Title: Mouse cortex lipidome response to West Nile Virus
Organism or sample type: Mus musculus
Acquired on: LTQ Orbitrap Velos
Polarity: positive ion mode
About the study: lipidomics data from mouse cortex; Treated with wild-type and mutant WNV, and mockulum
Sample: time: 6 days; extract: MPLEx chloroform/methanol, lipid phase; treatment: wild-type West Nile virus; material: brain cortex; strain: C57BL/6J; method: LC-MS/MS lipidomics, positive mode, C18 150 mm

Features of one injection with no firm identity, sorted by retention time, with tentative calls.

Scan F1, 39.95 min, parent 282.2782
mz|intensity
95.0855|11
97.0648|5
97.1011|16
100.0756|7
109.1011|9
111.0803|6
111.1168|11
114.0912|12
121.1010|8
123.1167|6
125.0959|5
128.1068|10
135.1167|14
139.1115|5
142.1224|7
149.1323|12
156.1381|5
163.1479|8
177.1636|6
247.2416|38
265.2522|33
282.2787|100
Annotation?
Tentatively the lipid FA 18:1 amide (C18H35NO, [M+H]+). (p = 0.53).
Peak formulas, by exact mass: 95.0855 = C7H11+ (C11H25NO lost) | 97.0648 = C6H9O+ (C12H27N lost) | 97.1011 = C7H13+ (C11H23NO lost) | 100.0756 = C5H10NO+ (C13H26 lost) | 109.1011 = C8H13+ (C10H23NO lost) | 111.0803 = C7H11O+ (C11H25N lost) | 111.1168 = C8H15+ (C10H21NO lost) | 114.0912 = C6H12NO+ (C12H24 lost) | 121.1010 = C9H13+ (C9H23NO lost) | 123.1167 = C9H15+ (C9H21NO lost) | 125.0959 = C8H13O+ (C10H23N lost) | 128.1068 = C7H14NO+ (C11H22 lost) | 135.1167 = C10H15+ (C8H21NO lost) | 139.1115 = C9H15O+ (C9H21N lost) | 142.1224 = C8H16NO+ (C10H20 lost) | 149.1323 = C11H17+ (C7H19NO lost) | 156.1381 = C9H18NO+ (C9H18 lost) | 247.2416 = C18H31+ (H2O + NH3 lost) | 265.2522 = C18H33O+ (NH3 lost) | 282.2787 = precursor

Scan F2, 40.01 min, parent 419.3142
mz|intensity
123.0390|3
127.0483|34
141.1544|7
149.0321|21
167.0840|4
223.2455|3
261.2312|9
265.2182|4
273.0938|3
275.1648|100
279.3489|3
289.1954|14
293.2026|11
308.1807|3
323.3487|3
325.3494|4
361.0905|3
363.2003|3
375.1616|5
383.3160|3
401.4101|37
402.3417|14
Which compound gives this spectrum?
Ion formula probably C26H43O4+. Some main peaks are unassigned, so the spectrum may be mixed.

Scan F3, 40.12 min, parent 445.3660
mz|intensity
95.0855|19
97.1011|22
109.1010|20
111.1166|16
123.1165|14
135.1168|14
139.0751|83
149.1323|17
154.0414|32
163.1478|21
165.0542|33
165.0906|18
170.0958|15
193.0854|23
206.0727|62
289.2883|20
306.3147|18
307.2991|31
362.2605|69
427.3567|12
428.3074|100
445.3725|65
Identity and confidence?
Neutral losses: H2O to 427.3567. Fragments with one fitting formula: 170.0958 C12H12N+, 163.1478 C12H19+, 149.1323 C11H17+, 135.1168 C10H15+, 123.1165 C9H15+, 111.1166 C8H15+, 109.1010 C8H13+, 97.1011 C7H13+, 95.0855 C7H11+. Formula: undetermined. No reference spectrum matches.

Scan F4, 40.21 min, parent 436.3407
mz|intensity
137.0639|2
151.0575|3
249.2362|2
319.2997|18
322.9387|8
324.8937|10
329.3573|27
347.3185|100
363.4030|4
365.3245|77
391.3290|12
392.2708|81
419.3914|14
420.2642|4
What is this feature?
Ion formula probably C26H46NO4+. Some main peaks are unassigned, so the spectrum may be mixed.

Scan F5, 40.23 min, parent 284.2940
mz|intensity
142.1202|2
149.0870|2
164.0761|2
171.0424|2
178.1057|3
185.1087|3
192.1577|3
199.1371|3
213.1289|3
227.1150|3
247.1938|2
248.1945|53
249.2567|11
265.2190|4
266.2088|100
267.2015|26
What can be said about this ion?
Ion formula probably C18H38NO+. Some main peaks are unassigned, so the spectrum may be mixed.

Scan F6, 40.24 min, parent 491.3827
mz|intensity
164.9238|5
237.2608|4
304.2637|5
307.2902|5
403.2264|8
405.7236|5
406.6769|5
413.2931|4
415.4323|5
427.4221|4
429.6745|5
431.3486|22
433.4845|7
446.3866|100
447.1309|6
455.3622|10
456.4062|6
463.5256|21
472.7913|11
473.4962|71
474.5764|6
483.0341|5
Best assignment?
Ion formula probably C29H51N2O4+.

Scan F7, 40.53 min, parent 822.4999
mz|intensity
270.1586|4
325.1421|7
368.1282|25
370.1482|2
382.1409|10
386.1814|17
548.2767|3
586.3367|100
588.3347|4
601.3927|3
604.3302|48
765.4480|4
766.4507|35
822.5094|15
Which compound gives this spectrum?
Likely formula C48H69N3O7 ([M+Na]+, ion C48H69N3NaO7+). A better scan would help confirm this. (p = 0.83).
Peak formulas, by exact mass: 368.1282 = C24H18NO3+ | 386.1814 = C19H27N2NaO5+• | 586.3367 = C34H47N2NaO5+• | 766.4507 = C45H63N2NaO7+• | 822.5094 = precursor
Structure candidates for C48H69N3O7 [M+Na]+, most likely first: CC(C)(C)c1cc(Cn2c(=O)n(Cc3cc(C(C)(C)C)c(O)c(C(C)(C)C)c3)c(=O)n(Cc3cc(C(C)(C)C)c(O)c(C(C)(C)CO)c3)c2=O)cc(C(C)(C)C)c1O (in silico) 5% | CC(C)(C)c1cc(Cn2c(=O)n(Cc3cc(C(C)(C)C)c(O)c(C(C)(C)C)c3)c(=O)n(C(O)c3cc(C(C)(C)C)c(O)c(C(C)(C)C)c3)c2=O)cc(C(C)(C)C)c1O (in silico) 3% | CC(C)(C)c1cc(Cn2c(=O)n(Cc3cc(C(C)(C)C)c(O)c(C(C)(C)C)c3)c(=O)n(Cc3cc(C(C)(C)C)c(O)c(C(C)(C)C)c3O)c2=O)cc(C(C)(C)C)c1O (in silico) 3% | other 89%

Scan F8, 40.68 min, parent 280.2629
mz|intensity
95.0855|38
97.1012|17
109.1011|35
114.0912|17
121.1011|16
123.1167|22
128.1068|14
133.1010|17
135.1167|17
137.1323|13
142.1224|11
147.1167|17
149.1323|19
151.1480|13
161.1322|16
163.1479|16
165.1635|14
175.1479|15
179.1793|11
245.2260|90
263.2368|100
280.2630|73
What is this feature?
Likely formula C18H33NO ([M+H]+, ion C18H34NO+). Class: Fatty Acyls. (p = 0.87).
Peak formulas, by exact mass: 95.0855 = C7H11+ (C11H23NO lost) | 97.1012 = C7H13+ (C11H21NO lost) | 109.1011 = C8H13+ (C10H21NO lost) | 114.0912 = C6H12NO+ (C12H22 lost) | 121.1011 = C9H13+ (C9H21NO lost) | 123.1167 = C9H15+ (C9H19NO lost) | 128.1068 = C7H14NO+ (C11H20 lost) | 133.1010 = C10H13+ (C8H21NO lost) | 135.1167 = C10H15+ (C8H19NO lost) | 137.1323 = C10H17+ (C8H17NO lost) | 142.1224 = C8H16NO+ (C10H18 lost) | 147.1167 = C11H15+ (C7H19NO lost) | 149.1323 = C11H17+ (C7H17NO lost) | 151.1480 = C11H19+ (C7H15NO lost) | 163.1479 = C12H19+ (C6H15NO lost) | 165.1635 = C12H21+ (C6H13NO lost) | 179.1793 = C13H23+ (C5H11NO lost) | 245.2260 = C18H29+ (H2O + NH3 lost) | 263.2368 = C18H31O+ (NH3 lost) | 280.2630 = precursor

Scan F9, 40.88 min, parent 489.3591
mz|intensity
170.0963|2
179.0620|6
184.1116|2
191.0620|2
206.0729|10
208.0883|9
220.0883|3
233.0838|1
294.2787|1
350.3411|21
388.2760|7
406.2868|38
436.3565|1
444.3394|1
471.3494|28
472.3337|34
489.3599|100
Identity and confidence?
Neutral losses: NH3 to 472.3337, H2O to 471.3494. Fragments with one fitting formula: 170.0963 C12H12N+. Formula candidates: C30H50ClN2O+ (100% of fragment height). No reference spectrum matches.

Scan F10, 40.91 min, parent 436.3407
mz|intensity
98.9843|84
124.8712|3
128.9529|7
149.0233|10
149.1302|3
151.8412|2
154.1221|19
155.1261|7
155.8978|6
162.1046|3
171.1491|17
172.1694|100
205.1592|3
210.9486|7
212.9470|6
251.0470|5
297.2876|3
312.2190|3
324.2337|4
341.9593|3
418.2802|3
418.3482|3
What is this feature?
Fragments with one fitting formula: 172.1694 C10H22NO+, 171.1491 C9H19N2O+. Formula: undetermined. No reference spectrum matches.

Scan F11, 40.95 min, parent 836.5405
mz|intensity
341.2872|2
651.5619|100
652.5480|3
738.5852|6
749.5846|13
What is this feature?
Ion formula probably C46H79NO10P+. A better scan would help confirm this. (p = 0.72)

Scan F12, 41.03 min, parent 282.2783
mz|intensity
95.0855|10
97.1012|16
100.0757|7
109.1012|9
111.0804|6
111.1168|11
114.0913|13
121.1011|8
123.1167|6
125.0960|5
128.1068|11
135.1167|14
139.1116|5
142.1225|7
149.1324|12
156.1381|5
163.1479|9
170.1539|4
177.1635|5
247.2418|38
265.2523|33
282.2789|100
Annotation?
Tentatively the lipid FA 18:1 amide (C18H35NO, [M+H]+). (p = 0.53).
Peak formulas, by exact mass: 95.0855 = C7H11+ (C11H25NO lost) | 97.1012 = C7H13+ (C11H23NO lost) | 100.0757 = C5H10NO+ (C13H26 lost) | 109.1012 = C8H13+ (C10H23NO lost) | 111.0804 = C7H11O+ (C11H25N lost) | 111.1168 = C8H15+ (C10H21NO lost) | 114.0913 = C6H12NO+ (C12H24 lost) | 121.1011 = C9H13+ (C9H23NO lost) | 123.1167 = C9H15+ (C9H21NO lost) | 125.0960 = C8H13O+ (C10H23N lost) | 128.1068 = C7H14NO+ (C11H22 lost) | 135.1167 = C10H15+ (C8H21NO lost) | 139.1116 = C9H15O+ (C9H21N lost) | 142.1225 = C8H16NO+ (C10H20 lost) | 149.1324 = C11H17+ (C7H19NO lost) | 156.1381 = C9H18NO+ (C9H18 lost) | 170.1539 = C10H20NO+ (C8H16 lost) | 247.2418 = C18H31+ (H2O + NH3 lost) | 265.2523 = C18H33O+ (NH3 lost) | 282.2789 = precursor

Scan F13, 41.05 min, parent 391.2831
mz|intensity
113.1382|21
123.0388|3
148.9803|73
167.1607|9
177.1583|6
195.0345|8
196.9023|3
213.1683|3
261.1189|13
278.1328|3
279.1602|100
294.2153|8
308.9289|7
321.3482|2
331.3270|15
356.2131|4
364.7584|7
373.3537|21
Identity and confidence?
Ion formula probably C24H39O4+. Some main peaks are unassigned, so the spectrum may be mixed.

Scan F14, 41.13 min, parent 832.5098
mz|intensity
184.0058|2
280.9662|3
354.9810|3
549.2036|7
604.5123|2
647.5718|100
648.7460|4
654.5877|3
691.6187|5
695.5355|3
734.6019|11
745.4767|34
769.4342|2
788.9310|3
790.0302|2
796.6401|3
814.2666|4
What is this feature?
Composition C46H75NO10P+; not identified further. A better scan would help confirm this.

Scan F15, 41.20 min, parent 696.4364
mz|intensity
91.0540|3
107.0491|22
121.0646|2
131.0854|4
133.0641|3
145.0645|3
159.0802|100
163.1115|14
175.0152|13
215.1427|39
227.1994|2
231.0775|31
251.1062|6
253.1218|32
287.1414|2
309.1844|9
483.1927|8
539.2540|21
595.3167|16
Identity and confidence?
Fragments with one fitting formula: 163.1115 C11H15O+, 107.0491 C7H7O+. Formula candidates: C41H63NO6P+ (100% of fragment height). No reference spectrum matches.

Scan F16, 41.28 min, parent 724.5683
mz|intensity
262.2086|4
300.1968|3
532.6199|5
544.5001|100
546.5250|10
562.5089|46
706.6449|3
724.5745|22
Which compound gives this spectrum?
Ion formula probably C42H78NO8+. Class: Sphingolipids. (p = 0.74).
Peak formulas, by exact mass: 544.5001 = C40H64+• | 546.5250 = C36H68NO2+ (C6H10O6 lost) | 562.5089 = C40H66O+• | 724.5745 = precursor

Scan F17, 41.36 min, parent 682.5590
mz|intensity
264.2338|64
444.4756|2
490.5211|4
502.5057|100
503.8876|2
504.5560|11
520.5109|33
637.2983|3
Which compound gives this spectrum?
Reads as inorganic or metal-containing ion. (p = 0.80)

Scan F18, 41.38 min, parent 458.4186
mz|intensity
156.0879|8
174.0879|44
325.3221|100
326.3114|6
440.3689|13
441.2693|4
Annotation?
Composition C27H56NO4+; not identified further. A better scan would help confirm this. Some main peaks are unassigned, so the spectrum may be mixed.

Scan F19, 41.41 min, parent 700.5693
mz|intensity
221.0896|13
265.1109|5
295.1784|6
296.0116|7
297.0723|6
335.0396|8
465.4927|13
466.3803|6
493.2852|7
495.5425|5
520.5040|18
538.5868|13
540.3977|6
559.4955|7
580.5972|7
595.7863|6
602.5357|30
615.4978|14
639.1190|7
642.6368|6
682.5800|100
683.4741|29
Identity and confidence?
Ion formula probably C40H78NO8+.

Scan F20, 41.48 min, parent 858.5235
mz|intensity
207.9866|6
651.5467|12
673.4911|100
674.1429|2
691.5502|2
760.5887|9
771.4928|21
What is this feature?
Likely formula C46H78NO10P ([M+Na]+, ion C46H78NNaO10P+). Class: Glycerophospholipids. A better scan would help confirm this. (p = 0.91).
Peak formulas, by exact mass: 673.4911 = C39H71NaO5P+ (C7H7NO5 lost)

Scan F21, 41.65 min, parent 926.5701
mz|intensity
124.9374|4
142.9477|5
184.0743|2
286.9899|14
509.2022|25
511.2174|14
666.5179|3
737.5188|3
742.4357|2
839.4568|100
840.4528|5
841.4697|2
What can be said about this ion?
Ion formula probably C49H85NO13P+. This ion alone may not settle the call.

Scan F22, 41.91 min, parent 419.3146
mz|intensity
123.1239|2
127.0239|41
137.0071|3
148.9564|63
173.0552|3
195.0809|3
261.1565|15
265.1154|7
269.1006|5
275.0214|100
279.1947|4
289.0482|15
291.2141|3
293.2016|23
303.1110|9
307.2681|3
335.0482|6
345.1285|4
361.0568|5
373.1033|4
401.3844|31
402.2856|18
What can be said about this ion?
Ion formula probably C26H43O4+. A better scan would help confirm this. Some main peaks are unassigned, so the spectrum may be mixed.
